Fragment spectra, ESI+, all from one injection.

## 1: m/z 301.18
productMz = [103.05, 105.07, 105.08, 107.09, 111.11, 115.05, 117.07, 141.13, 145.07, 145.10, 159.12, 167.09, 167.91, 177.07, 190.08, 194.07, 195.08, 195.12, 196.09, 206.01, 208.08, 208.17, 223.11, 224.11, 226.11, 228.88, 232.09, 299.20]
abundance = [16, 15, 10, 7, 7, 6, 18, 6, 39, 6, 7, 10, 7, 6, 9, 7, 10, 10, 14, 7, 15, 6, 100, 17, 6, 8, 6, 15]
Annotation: Best ion formula, uncertain: C19H25O3+. RT = 8.2 min.
Structure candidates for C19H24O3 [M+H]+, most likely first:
  Acetylbupleurotoxin, CCCC(CCC=CC=CC#CC#CC=CCO)OC(C)=O, p=0.14
  something else, p=0.86

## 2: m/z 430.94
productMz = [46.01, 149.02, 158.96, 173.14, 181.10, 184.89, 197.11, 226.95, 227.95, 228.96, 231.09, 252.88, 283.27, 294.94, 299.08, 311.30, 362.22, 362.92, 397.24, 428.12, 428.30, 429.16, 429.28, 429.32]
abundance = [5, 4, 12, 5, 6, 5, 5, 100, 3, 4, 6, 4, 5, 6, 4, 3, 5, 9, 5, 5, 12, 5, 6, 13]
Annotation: Reads as inorganic or metal-containing ion. RT = 11.8 min

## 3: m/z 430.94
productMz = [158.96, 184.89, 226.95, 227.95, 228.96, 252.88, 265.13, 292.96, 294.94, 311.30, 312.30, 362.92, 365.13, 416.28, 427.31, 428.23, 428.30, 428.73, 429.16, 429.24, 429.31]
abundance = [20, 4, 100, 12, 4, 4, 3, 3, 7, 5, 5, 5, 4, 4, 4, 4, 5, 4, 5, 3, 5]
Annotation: Reads as inorganic or metal-containing ion. RT = 12.4 min

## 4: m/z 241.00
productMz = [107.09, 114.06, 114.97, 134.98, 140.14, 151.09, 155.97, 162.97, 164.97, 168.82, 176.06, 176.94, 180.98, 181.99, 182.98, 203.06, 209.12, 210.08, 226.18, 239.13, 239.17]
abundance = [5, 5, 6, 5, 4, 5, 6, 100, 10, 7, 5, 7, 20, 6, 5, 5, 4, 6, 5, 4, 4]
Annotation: Reads as inorganic or metal-containing ion. RT = 3.7 min

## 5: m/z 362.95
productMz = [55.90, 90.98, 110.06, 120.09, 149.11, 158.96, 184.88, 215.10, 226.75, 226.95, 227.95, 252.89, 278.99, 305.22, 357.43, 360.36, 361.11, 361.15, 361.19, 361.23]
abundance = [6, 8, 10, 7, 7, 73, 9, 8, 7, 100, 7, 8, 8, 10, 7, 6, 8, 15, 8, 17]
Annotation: Reads as inorganic or metal-containing ion. RT = 11.0 min

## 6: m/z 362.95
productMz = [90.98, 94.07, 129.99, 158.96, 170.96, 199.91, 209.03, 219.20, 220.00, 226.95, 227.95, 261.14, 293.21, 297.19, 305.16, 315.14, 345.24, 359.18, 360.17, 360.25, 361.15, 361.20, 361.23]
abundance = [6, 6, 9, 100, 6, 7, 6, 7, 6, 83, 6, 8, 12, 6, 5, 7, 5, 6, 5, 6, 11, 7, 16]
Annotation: Reads as inorganic or metal-containing ion. RT = 11.6 min

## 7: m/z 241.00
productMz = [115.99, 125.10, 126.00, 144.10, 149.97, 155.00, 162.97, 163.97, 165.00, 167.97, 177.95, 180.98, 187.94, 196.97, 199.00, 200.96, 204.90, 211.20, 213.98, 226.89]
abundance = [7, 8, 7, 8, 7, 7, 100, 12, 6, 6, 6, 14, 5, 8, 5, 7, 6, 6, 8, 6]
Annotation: Best ion formula, uncertain: C8H11Cl2O4+. A better scan would help confirm this. RT = 1.0 min

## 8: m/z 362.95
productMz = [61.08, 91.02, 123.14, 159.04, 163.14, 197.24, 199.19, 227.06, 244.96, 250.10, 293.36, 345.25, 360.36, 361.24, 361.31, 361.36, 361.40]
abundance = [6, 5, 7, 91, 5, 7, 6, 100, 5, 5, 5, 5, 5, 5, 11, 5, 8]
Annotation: Reads as inorganic or metal-containing ion. A better scan would help confirm this. RT = 12.1 min

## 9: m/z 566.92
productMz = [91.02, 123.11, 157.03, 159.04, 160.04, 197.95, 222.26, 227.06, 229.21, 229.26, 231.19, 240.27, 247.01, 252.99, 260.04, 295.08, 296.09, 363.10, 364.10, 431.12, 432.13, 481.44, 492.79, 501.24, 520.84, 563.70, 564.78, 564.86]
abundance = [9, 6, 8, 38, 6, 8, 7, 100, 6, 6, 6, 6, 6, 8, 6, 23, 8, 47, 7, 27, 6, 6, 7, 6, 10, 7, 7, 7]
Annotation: Reads as inorganic or metal-containing ion. A better scan would help confirm this. RT = 12.1 min

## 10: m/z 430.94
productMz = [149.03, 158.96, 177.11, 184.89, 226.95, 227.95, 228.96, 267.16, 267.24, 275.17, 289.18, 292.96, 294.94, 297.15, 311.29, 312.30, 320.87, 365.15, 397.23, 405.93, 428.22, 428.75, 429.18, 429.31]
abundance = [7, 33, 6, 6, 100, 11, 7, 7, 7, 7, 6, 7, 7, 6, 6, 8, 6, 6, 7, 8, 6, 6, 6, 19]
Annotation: Reads as inorganic or metal-containing ion. RT = 11.3 min

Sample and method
Organism: Cyanobacteria
MS platform: maXis
Preparation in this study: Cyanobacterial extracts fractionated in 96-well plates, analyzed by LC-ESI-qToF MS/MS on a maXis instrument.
Study design: A library of chromatographic fractions from cyanobacteria collections was profiled by LC-MS/MS for molecular networking and natural product discovery. Runs are plate-well fractions plus DMSO and solvent blanks; no treatment comparison is designed.
Run details: method: LC-ESI-qToF MS/MS, maXis
Title: Cyanobacteria
